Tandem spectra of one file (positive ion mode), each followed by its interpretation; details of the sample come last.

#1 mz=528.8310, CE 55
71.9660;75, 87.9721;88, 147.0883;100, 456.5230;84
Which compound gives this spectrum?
Reads as inorganic or metal-containing ion. Elutes at 1880 s.

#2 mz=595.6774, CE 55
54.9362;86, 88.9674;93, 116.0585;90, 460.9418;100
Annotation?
Reads as inorganic or metal-containing ion. Elutes at 1875 s.

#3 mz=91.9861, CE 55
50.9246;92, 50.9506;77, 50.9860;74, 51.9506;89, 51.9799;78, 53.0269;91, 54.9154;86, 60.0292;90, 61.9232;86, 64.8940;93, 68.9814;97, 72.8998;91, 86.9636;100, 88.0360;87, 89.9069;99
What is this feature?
Reads as inorganic or metal-containing ion. Elutes at 1884 s.

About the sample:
Listed for the study as a whole: Human (Intestinal bacteria), Mouse (Intestinal bacteria), Bacteroides (B.fragilis and B.thetaiotaomicron)
Acquired on: Thermo Q-Exactive HF
Preparation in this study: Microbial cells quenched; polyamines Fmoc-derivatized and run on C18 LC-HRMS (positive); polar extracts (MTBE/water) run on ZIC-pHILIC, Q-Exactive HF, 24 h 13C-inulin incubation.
Sample metadata: time: 24 h; material: culture medium supernatant; treatment: 13C-labelled inulin tracer; method: Fmoc-derivatization-LC-HRMS
Title: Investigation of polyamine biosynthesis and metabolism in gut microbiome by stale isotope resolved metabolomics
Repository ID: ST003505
